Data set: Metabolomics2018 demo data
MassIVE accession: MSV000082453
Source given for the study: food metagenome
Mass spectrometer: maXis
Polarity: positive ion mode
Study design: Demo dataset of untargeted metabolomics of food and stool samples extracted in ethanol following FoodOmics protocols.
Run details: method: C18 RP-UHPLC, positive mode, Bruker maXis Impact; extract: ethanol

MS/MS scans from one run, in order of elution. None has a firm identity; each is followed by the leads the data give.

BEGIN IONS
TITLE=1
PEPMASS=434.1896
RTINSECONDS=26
434.1880 999 precursor
416.1767 129
393.1776 45
392.1819 166
374.1669 76
324.1579 44 C16H26N3S2+
323.1591 243
306.1320 60
304.1097 46
289.1701 87 C12H25N4O2S+
272.1430 44 C12H22N3O2S+
272.1114 48
257.1949 102
240.1770 49
239.1861 52 C12H23N4O+
235.0591 45 C10H9N3O4+•
215.1871 79 C10H23N4O+
201.0691 303 C8H13N2O2S+
170.0999 54
169.0985 382
127.0862 152 C6H11N2O+
112.0393 60 C5H6NO2+
END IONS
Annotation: Likely formula C17H31N5O4S2 ([M+H]+, ion C17H32N5O4S2+). Estimated probability 0.82.

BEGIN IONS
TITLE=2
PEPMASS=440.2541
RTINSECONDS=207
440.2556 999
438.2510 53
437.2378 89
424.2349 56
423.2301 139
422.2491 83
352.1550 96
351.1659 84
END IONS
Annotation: Ion formula probably C25H34N3O4+.

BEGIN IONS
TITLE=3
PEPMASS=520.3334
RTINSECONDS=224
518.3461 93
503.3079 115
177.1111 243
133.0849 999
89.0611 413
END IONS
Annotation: Ion formula probably C22H50NO12+. This spectrum alone may not be enough to confirm it.

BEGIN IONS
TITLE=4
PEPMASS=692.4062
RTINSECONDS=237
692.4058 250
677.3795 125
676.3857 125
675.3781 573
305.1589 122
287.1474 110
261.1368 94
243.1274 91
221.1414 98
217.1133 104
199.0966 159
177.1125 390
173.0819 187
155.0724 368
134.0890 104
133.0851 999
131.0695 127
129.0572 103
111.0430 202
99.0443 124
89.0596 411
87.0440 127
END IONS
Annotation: The ion is C30H62NO16+.

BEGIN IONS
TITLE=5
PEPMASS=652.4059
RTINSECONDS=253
652.4056 757 precursor
635.3971 54
634.3958 140 C35H56NO9+ (loss of H2O)
594.3907 73
593.3876 380
592.3849 999 C33H54NO8+ (loss of C2H4O2)
575.3795 77
574.3742 214 C33H52NO7+ (loss of C2H6O3)
546.3503 58
545.3480 158 C32H49O7+
435.2740 110 C25H39O6+
255.2107 148 C19H27+
END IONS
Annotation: Likely formula C35H57NO10 ([M+H]+, ion C35H58NO10+). Estimated probability 0.87.
Candidates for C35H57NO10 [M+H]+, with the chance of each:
CC(=O)OC1CC(CO)CNC12OC1CC3C4CCC5CC(OC6OC(CO)C(O)C(O)C6O)CCC5(C)C4CCC3(C)C1C2C (in silico) 21%
other 79%

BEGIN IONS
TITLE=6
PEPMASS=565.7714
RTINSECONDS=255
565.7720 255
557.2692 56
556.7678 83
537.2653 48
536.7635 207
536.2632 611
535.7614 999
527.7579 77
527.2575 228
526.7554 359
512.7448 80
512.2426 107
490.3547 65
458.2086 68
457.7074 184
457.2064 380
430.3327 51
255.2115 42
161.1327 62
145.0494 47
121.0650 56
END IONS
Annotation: Mass differences fit CH2O to 535.7614. Small ions: 161.1327 C12H17+, 121.0650 C8H9O+.

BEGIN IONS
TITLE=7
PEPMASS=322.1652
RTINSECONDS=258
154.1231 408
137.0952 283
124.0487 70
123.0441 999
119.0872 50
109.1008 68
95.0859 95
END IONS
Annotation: Small ions: 154.1231 C9H16NO+, 123.0441 C7H7O2+, 109.1008 C8H13+, 95.0859 C7H11+.

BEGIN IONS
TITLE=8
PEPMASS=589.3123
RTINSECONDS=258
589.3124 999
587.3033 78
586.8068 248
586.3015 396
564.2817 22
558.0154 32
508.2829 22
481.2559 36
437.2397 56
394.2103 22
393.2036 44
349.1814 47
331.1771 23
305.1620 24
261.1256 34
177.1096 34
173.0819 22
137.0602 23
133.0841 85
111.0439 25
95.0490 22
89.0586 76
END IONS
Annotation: Small ions: 137.0602 C8H9O2+, 111.0439 C6H7O2+, 95.0490 C6H7O+.

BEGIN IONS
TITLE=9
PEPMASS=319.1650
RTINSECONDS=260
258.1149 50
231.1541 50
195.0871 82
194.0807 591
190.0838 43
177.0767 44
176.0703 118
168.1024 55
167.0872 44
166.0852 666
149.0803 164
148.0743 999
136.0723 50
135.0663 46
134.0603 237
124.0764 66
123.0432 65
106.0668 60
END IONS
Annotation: Small ions: 168.1024 C9H14NO2+, 124.0764 C7H10NO+.

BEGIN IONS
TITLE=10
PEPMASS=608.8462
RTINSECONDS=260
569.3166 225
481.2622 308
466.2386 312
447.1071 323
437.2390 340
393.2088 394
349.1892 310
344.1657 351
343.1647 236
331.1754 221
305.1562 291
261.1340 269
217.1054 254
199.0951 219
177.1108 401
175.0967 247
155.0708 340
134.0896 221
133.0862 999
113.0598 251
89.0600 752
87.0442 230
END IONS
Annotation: Small ions: 155.0708 C8H11O3+, 133.0862 C6H13O3+, 113.0598 C6H9O2+, 89.0600 C4H9O2+, 87.0442 C4H7O2+. Often a marker: 133.0862 (polyethylene glycol unit), 89.0600 (polyethylene glycol unit); isomers are possible.

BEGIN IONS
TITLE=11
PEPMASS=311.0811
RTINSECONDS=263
311.0807 193 precursor
245.1031 119 C12H13N4O2+ (loss of H2O2S)
230.0801 51
218.0231 81 C6H8N3O4S+ (loss of C6H7N)
173.0587 74
157.0792 66
156.0768 999 C6H10N3O2+
156.0116 403 C6H6NO2S+
155.0684 83
154.0614 114 C6H8N3O2+
141.0536 42
108.0445 348 C6H6NO+
92.0496 190 C6H6N+
END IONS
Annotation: [M+H]+ of C12H14N4O4S, probably Sulfadimethoxine, COc1cc(NS(=O)(=O)c2ccc(N)cc2)nc(OC)n1. Estimated probability 0.79.
Candidates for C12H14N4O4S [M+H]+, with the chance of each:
Sulfadimethoxine, COc1cc(NS(=O)(=O)c2ccc(N)cc2)nc(OC)n1 79%
sulphamoprine, COc1cc(OC)nc(NS(=O)(=O)c2ccc(N)cc2)n1 9%
Sulfadoxine, COc1ncnc(NS(=O)(=O)c2ccc(N)cc2)c1OC 5%
other 7%

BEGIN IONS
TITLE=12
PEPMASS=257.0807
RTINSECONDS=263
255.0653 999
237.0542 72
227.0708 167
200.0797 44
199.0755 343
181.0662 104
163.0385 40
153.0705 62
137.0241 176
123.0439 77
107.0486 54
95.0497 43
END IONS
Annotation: [M+H]+ of C15H12O4, probably Dihydrodaidzein, O=C1c2ccc(O)cc2OCC1c1ccc(O)cc1.

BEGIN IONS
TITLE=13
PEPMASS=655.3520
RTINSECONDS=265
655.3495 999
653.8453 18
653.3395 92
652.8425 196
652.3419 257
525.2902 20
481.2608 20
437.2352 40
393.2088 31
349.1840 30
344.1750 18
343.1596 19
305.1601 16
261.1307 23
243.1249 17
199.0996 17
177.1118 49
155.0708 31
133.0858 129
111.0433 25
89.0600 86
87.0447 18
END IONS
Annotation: Small ions: 155.0708 C8H11O3+, 133.0858 C6H13O3+, 89.0600 C4H9O2+, 87.0447 C4H7O2+. Often a marker: 133.0858 (polyethylene glycol unit), 89.0600 (polyethylene glycol unit); isomers are possible.

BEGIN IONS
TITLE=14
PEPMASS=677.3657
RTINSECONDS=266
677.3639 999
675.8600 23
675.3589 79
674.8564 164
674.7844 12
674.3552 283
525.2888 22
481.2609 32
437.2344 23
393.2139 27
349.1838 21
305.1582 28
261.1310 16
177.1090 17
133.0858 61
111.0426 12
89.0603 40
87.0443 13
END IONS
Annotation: Small ions: 133.0858 C6H13O3+, 89.0603 C4H9O2+. Often a marker: 133.0858 (polyethylene glycol unit); isomers are possible.

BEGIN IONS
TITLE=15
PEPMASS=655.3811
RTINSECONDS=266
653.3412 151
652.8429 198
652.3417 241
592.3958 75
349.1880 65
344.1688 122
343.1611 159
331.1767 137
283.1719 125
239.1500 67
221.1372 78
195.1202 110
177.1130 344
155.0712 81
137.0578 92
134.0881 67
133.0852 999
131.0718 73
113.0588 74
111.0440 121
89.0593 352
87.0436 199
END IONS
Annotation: Small ions: 111.0440 C6H7O2+, 89.0593 C4H9O2+, 87.0436 C4H7O2+. Often a marker: 89.0593 (polyethylene glycol unit); isomers are possible.
